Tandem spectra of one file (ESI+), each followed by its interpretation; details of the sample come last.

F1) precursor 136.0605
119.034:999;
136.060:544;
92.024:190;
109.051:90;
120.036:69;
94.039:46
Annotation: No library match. Formula candidates: C4H10NO4+ (45% of fragment height). Losses from the precursor: NH3 to 119.034. Retention 1.1 min.

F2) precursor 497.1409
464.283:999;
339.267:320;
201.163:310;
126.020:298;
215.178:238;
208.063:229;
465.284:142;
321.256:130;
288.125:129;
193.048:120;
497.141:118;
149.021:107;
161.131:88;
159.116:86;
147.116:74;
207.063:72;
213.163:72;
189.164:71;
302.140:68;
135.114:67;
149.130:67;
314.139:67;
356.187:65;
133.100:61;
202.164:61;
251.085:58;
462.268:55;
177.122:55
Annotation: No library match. No formula scored well. By mass alone: 161.131 C12H17+, 159.116 C12H15+, 147.116 C11H15+. Retention 4.8 min.

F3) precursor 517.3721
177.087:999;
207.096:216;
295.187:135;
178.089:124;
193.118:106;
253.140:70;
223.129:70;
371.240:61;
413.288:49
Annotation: Fragment formulas: 223.129 C9H15N6O+, 207.096 C7H15N2O5+, 193.118 C8H13N6+, 177.087 C7H9N6+. Tentative composition C24H49N6O6+. Estimated probability 0.70. Retention 8.2 min.
Structure candidates for C24H48N6O6 [M+H]+, most likely first: CCCCOCN(COC)c1nc(N(COC)COCCCC)nc(N(COC)COCCCC)n1, p=0.16; other, p=0.84

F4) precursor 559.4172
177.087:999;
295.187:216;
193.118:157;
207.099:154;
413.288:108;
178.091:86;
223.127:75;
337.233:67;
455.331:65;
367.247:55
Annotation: Tentative composition C27H55N6O6+. Estimated probability 0.58. Retention 9.1 min.
Structure candidates for C27H54N6O6 [M+H]+, most likely first: CC(C)OCN(COC(C)C)c1nc(N(COC(C)C)COC(C)C)nc(N(COC(C)C)COC(C)C)n1, p=0.45; other, p=0.55

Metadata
Sample origin: Mus musculus
Mass spectrometer: impact
Sample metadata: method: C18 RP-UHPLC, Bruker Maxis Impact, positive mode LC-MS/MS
